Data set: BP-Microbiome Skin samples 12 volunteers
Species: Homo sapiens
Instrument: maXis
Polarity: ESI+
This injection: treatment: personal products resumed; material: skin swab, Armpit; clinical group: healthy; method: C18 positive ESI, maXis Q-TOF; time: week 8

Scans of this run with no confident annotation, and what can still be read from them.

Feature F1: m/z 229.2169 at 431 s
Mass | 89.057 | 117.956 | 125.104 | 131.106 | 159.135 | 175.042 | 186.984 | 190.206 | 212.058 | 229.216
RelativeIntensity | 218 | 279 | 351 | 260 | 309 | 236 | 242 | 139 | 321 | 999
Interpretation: Ion formula probably C14H29O2+. This scan alone may not settle the call.

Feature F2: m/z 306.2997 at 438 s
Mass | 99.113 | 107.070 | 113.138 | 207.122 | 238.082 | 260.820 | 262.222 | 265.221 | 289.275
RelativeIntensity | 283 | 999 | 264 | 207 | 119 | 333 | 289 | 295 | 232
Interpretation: Ion formula probably C17H40NO3+. This ion alone may not settle the call. Much of the strong signal is not assigned to this ion.

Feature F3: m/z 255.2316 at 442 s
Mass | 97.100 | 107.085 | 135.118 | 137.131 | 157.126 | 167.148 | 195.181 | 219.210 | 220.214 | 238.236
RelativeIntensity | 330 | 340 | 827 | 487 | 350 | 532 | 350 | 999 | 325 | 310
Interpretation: Ion formula C16H31O2+; adduct and structure open. Much of the strong signal is not assigned to this ion.

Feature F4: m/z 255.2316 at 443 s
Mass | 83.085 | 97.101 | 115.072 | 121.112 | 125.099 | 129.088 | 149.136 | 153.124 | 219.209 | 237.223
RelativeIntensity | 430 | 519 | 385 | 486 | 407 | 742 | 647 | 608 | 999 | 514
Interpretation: Ion formula C16H31O2+; adduct and structure open. Much of the strong signal is not assigned to this ion.

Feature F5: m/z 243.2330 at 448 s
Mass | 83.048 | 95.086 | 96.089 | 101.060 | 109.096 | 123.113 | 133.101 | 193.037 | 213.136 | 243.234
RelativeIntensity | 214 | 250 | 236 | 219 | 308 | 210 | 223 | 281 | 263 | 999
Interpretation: Ion formula C15H31O2+; adduct and structure open. This scan alone may not settle the call.

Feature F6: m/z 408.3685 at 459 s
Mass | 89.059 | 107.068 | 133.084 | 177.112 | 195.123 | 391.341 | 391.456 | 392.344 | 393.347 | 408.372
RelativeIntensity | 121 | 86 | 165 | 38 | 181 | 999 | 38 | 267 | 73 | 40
assignment | - | - | - | - | C8H19O5+ | C22H47O5+ | - | - | - | precursor
Interpretation: Likely formula C22H46O5 ([M+NH4]+, ion C22H50NO5+). This scan alone may not settle the call.
Structure candidates for C22H46O5 [M+NH4]+, most likely first: 2-[2-[2-(2-tetradecoxyethoxy)ethoxy]ethoxy]ethanol, CCCCCCCCCCCCCCOCCOCCOCCOCCO: 0.24; other: 0.76

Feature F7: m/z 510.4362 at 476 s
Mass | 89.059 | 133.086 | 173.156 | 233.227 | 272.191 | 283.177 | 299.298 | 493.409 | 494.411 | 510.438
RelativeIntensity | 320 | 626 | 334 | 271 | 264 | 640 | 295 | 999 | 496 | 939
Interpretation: Ion formula C27H60NO7+; adduct and structure open. This scan alone may not settle the call.

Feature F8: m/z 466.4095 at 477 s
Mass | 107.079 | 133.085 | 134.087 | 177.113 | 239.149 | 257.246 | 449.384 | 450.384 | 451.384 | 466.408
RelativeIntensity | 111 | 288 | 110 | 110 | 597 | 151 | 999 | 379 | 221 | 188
assignment | - | - | - | - | C10H23O6+ | - | C25H53O6+ | - | - | precursor
Interpretation: Ion formula probably C25H56NO6+. This ion alone may not settle the call.

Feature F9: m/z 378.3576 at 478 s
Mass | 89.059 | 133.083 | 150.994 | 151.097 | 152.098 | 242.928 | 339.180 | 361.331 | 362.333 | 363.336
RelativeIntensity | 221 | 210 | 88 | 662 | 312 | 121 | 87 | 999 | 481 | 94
assignment | - | - | - | C6H15O4+ | - | - | - | C21H45O4+ | - | -
Interpretation: Likely formula C21H44O4 ([M+NH4]+, ion C21H48NO4+). This scan alone may not settle the call.
Structure candidates for C21H44O4 [M+NH4]+, most likely first: 2-[2-(2-pentadecoxyethoxy)ethoxy]ethanol, CCCCCCCCCCCCCCCOCCOCCOCCO: 0.28; other: 0.72

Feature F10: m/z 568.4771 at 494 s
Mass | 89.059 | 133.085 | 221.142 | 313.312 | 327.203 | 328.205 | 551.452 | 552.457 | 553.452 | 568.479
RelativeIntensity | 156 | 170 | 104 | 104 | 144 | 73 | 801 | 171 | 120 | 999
assignment | - | - | - | - | C14H31O8+ | - | C30H63O8+ | - | - | precursor
Interpretation: Tentatively CCCCCCCCCCCCCCCCOCCOCCOCCOCCOCCOCCOCCO or a related isomer (C30H62O8, [M+NH4]+). This scan alone may not settle the call.
Structure candidates for C30H62O8 [M+NH4]+, most likely first: CCCCCCCCCCCCCCCCOCCOCCOCCOCCOCCOCCOCCO: 0.61; other: 0.39

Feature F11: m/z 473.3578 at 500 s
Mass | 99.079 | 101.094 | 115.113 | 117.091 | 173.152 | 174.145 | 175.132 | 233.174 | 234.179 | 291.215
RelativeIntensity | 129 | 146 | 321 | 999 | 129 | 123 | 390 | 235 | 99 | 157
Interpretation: By mass alone: 115.113 C7H15O+. Formula: undetermined. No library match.

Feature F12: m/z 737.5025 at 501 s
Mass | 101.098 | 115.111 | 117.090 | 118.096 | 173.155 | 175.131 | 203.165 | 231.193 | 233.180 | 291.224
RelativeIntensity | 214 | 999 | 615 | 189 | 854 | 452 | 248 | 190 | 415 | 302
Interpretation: By mass alone: 173.155 C10H21O2+. Formula: undetermined. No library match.

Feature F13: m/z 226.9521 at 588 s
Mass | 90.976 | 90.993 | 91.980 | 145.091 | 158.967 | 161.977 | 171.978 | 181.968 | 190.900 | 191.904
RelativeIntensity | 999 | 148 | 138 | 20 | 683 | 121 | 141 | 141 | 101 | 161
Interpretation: Likely salt cluster ion: C3HO4F3Na3+. This scan alone may not settle the call.

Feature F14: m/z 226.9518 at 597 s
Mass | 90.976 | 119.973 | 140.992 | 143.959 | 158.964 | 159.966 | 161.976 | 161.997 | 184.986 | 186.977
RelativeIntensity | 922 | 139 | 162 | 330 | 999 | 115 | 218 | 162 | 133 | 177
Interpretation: Reads as inorganic or metal-containing ion.
